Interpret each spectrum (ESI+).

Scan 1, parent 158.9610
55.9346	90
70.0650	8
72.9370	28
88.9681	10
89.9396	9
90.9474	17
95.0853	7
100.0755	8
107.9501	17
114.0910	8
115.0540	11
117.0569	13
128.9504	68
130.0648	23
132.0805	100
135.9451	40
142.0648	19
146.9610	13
Likely iron adduct ion: FeC3H5NO3+. RT 80 s.

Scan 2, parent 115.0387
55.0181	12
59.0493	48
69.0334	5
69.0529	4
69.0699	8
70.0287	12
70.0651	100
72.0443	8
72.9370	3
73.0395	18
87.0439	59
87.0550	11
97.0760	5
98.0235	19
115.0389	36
Precursor loses CO to 87.0439, C2H4O2 to 55.0181. Small ions: 87.0439 C4H7O2+, 73.0395 C2H5N2O+, 70.0287 C3H4NO+, 59.0493 C3H7O+, 55.0181 C3H3O+. RT 81 s.

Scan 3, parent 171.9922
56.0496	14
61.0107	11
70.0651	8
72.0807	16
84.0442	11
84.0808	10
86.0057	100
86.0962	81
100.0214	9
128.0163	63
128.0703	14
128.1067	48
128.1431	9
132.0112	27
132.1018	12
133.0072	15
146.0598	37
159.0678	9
Likely iron adduct ion: FeC4H8N2O2+. This scan alone may not settle the call. RT 82 s.

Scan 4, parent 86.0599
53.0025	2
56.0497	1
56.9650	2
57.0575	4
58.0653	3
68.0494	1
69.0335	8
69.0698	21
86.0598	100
C4H8NO+; most likely C4H7NO as [M+H]+. No structure assigned. RT 82 s.

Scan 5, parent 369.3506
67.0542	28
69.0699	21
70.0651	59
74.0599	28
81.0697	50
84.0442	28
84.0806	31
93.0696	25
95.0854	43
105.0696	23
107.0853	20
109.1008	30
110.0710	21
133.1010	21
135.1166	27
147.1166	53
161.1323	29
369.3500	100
Small ions: 161.1323 C12H17+, 147.1166 C11H15+, 135.1166 C10H15+, 133.1010 C10H13+, 110.0710 C5H8N3+, 109.1008 C8H13+, 107.0853 C8H11+, 105.0696 C8H9+, 95.0854 C7H11+, 93.0696 C7H9+, 84.0806 C5H10N+, 84.0442 C4H6NO+, 81.0697 C6H9+, 74.0599 C3H8NO+, 70.0651 C4H8N+, 69.0699 C5H9+, 67.0542 C5H7+. Commonly read as 110.0710 (histidine immonium), 84.0806 (lysine or pipecolate immonium), 84.0442 (glutamate or glutamine fragment), though other structures fit. RT 84 s.

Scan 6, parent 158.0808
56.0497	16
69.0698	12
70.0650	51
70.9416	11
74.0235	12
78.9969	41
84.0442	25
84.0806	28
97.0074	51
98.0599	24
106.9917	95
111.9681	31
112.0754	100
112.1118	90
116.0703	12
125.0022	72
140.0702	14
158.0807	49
The ion is C7H12NO3+. RT 84 s.

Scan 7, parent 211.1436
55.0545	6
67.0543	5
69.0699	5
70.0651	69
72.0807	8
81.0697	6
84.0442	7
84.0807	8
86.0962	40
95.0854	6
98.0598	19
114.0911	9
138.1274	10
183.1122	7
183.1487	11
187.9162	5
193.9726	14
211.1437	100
[M+H]+ of C11H18N2O2; probably Cyclo(proline-leucine), CC(C)CC1NC(=O)C2CCCN2C1=O or a near isomer. RT 84 s.
Fragment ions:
  211.1437 = C11H19N2O2+ precursor
  183.1487 = C10H19N2O+ (CO lost)
  183.1122 = C9H15N2O2+ (C2H4 lost)
  138.1274 = C9H16N+ (C2H3NO2 lost)
  114.0911 = C6H12NO+ (C5H7NO lost)
  98.0598 = C5H8NO+
  95.0854 = C7H11+
  86.0962 = C5H12N+
  84.0807 = C5H10N+
  84.0442 = C4H6NO+
  81.0697 = C6H9+
  72.0807 = C4H10N+
  70.0651 = C4H8N+
  69.0699 = C5H9+
  67.0543 = C5H7+
  55.0545 = C4H7+
Chance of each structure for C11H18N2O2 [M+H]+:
  Cyclo(proline-leucine), CC(C)CC1NC(=O)C2CCCN2C1=O (0.36)
  other (0.64)

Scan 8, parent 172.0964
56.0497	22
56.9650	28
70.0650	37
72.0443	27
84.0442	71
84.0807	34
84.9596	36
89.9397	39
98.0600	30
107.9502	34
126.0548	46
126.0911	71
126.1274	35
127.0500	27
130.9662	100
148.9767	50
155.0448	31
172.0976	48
C8H14NO3+; most likely C8H13NO3 as [M+H]+. No structure assigned. RT 86 s.

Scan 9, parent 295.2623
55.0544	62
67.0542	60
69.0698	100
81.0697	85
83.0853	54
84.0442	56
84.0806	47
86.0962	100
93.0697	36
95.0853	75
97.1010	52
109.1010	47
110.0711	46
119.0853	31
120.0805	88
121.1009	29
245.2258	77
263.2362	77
Precursor loses CH4O to 263.2362. Small ions: 121.1009 C9H13+, 109.1010 C8H13+, 97.1010 C7H13+, 95.0853 C7H11+, 93.0697 C7H9+, 86.0962 C5H12N+, 84.0806 C5H10N+, 84.0442 C4H6NO+, 83.0853 C6H11+, 81.0697 C6H9+, 69.0698 C5H9+, 67.0542 C5H7+, 55.0544 C4H7+. Commonly read as 86.0962 (leucine or isoleucine immonium), 84.0806 (lysine or pipecolate immonium), 84.0442 (glutamate or glutamine fragment), though other structures fit. RT 86 s.

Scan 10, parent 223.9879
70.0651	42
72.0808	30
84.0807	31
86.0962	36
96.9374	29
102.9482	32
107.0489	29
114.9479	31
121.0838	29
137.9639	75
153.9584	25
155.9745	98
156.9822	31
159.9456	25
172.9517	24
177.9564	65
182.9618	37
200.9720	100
Likely inorganic or metal-containing ion. RT 88 s.

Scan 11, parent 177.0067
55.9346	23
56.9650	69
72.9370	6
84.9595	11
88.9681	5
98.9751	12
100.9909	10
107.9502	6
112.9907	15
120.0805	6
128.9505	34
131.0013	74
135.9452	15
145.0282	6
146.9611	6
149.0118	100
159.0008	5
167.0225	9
Likely inorganic or metal-containing ion. RT 90 s.

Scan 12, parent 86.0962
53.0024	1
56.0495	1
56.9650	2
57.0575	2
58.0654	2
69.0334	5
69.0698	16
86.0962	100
C5H12N+; most likely C5H11N as [M+H]+. No structure assigned. RT 90 s.
Fragment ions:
  86.0962 = C5H12N+ precursor
  69.0698 = C5H9+ (NH3 lost)
  58.0654 = C3H8N+ (C2H4 lost)
  56.0495 = C3H6N+ (C2H6 lost)
Chance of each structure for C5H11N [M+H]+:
  pentan-2-imine, CCCC(C)=N (0.05)
  Piperidine, C1CCNCC1 (0.05)
  other (0.90)

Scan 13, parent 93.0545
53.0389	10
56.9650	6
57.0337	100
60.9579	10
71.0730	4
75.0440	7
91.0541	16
[M+H]+ of C3H8O3, probably Glycerol, OCC(O)CO. Likely class: Organooxygen compounds. RT 90 s.
Fragment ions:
  75.0440 = C3H7O2+ (H2O lost)
  57.0337 = C3H5O+ (2 H2O lost)
Chance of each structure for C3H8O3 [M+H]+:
  Glycerol, OCC(O)CO (0.76)
  other (0.24)

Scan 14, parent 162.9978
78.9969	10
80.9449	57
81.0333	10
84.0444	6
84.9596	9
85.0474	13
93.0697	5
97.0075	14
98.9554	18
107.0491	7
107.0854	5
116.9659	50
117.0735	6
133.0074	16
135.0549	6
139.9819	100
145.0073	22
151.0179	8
Likely inorganic or metal-containing ion. This scan alone may not settle the call. RT 90 s.

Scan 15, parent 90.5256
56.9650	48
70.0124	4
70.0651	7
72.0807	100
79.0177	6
No confident match or formula. RT 92 s.

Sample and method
Organism or sample type: Mus musculus
Mass spectrometer: Q Exactive
Setting: ileum
Material: small intestine tissue
Time: 12 days post infection
Health: Chagas disease
Treatment: Trypanosoma cruzi infection
Method: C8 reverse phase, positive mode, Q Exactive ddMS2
Distance from anus: 15 cm
Project: Mice GIMap Small-Intestine Positive
